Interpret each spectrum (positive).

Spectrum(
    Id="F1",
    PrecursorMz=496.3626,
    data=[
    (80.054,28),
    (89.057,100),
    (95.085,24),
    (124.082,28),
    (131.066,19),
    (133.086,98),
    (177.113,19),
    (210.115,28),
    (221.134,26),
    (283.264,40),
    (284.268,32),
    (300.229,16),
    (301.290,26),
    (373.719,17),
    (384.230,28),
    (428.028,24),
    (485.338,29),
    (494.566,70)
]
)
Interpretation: Tentative composition C28H50NO6+. This scan alone may not settle the call. Retention 7.7 min.

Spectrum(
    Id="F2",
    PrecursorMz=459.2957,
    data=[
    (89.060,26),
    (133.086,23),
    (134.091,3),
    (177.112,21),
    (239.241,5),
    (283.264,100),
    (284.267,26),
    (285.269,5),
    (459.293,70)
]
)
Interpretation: Tentative composition C24H43O8+. This scan alone may not settle the call. Retention 7.4 min.

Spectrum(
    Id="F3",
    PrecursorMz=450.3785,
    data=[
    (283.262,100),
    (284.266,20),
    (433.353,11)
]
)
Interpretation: Composition C24H52NO6+; not identified further. Some main peaks are unassigned, so the spectrum may be mixed. Retention 7.6 min.

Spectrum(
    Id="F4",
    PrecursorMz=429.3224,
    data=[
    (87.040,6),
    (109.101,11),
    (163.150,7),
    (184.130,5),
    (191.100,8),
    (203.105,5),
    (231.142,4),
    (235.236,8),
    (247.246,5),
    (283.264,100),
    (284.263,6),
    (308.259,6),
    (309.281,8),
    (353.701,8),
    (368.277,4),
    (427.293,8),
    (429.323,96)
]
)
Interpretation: Neutral losses: C6H10O4 to 283.264. Fragments with one fitting formula: 109.101 C8H13+. No confident formula. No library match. Retention 7.6 min.

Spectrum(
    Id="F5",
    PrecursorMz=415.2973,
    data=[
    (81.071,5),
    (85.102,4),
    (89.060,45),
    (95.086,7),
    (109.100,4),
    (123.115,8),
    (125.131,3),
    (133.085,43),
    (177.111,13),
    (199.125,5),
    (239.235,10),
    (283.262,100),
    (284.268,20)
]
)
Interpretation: Fragments with one fitting formula: 95.086 C7H11+, 89.060 C4H9O2+. No confident formula. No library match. Retention 7.5 min.

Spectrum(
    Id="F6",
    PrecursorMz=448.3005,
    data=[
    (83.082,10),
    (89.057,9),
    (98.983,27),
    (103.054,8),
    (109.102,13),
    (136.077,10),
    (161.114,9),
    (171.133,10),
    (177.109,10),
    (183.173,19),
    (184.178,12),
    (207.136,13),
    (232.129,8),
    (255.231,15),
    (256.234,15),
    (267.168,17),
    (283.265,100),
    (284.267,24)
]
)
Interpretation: Fragments with one fitting formula: 109.102 C8H13+, 103.054 C8H7+. No confident formula. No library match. Retention 7.4 min.

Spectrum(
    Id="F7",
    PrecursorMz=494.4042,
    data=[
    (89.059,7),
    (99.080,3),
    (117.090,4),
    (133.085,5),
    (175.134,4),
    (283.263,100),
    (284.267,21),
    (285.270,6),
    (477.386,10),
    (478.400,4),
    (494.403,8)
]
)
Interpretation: Composition C26H56NO7+; not identified further. Some main peaks are unassigned, so the spectrum may be mixed. Retention 7.6 min.

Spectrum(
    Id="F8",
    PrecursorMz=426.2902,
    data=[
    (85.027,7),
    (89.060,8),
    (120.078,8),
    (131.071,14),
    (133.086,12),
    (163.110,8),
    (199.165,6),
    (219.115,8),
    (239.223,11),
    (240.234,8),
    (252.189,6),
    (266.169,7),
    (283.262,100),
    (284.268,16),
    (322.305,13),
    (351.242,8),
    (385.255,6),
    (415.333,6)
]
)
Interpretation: Fragments with one fitting formula: 131.071 C6H11O3+, 89.060 C4H9O2+, 85.027 C4H5O2+. No confident formula. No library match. Retention 7.4 min.

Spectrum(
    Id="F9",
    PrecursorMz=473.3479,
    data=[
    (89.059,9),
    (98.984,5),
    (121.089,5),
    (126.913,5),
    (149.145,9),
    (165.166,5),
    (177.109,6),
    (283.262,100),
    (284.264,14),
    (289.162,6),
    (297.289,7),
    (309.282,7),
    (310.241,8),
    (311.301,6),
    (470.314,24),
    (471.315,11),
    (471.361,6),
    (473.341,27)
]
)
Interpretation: Tentative composition C26H49O7+. Retention 7.6 min.
Assigned peaks: 283.262 C18H35O2+ (loss of C8H14O5) | 289.162 C14H25O6+ (loss of C12H24O) | 473.341 precursor

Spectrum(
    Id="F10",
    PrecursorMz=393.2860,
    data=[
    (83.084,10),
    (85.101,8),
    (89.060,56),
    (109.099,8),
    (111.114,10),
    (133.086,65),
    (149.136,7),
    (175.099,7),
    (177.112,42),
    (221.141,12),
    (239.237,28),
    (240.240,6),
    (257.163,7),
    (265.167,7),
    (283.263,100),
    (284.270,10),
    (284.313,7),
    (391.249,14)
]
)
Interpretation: Fragments with one fitting formula: 89.060 C4H9O2+, 85.101 C6H13+. Ranked ion formulas (unconfirmed): C20H41O7+, score 0.33. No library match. Retention 7.5 min.

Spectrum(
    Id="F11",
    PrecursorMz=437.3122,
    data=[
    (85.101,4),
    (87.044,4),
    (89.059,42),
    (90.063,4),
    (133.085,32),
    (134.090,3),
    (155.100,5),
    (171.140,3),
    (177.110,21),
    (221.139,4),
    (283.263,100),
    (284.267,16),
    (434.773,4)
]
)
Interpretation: Fragments with one fitting formula: 89.059 C4H9O2+. Ranked ion formulas (unconfirmed): C22H45O8+, score 0.26. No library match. Retention 7.4 min.

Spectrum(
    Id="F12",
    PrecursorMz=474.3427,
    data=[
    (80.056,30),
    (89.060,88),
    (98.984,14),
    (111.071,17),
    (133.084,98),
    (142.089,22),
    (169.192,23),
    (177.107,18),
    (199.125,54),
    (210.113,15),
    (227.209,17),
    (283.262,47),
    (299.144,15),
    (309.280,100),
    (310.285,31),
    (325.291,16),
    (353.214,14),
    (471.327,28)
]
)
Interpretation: Tentative composition C25H48NO7+. Retention 7.7 min.

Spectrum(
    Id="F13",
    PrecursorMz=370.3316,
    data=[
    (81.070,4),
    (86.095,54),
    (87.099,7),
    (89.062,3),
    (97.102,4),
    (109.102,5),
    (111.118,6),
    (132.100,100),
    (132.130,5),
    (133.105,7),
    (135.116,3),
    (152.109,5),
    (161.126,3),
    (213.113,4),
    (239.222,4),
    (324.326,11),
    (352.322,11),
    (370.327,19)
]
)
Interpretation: [M+H]+ of C22H43NO3; a weak lead is Leu-C16:0, CCCCCCCCCCCCCCCC(=O)NC(CC(C)C)C(=O)O or something close to it. Likely class: Carboxylic acids and derivatives. Retention 7.6 min.
Candidates for C22H43NO3 [M+H]+, with the chance of each: Leu-C16:0, CCCCCCCCCCCCCCCC(=O)NC(CC(C)C)C(=O)O (23%) | something else (77%)
Assigned peaks: 86.095 C5H12N+ | 132.100 C6H14NO2+ | 324.326 C21H42NO+ (loss of CH2O2) | 352.322 C22H42NO2+ (loss of H2O) | 370.327 precursor

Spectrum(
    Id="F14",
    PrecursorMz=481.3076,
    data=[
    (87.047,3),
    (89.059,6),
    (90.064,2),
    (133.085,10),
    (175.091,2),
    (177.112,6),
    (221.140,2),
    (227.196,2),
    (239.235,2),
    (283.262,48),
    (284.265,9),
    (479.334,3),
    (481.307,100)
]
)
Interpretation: Tentative composition C29H46KO3+. This ion alone may not settle the call. Retention 7.4 min.
Assigned peaks: 239.235 C16H31O+ | 283.262 C18H35O2+ (loss of C11H11KO) | 481.307 precursor

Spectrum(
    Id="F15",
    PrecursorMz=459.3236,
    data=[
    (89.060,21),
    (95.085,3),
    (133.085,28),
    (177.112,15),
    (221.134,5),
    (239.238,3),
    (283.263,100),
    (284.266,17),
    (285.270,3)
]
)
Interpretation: Tentative composition C27H43N2O4+. This scan alone may not settle the call. Retention 7.4 min.
Assigned peaks: 283.263 C18H35O2+ (loss of C9H8N2O2)

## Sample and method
Organism or sample type: Homo sapiens
Acquired on: maXis
Study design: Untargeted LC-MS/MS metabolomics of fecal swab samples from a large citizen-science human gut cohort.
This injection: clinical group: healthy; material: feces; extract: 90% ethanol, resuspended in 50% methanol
Project: AmericanGut3K dataset
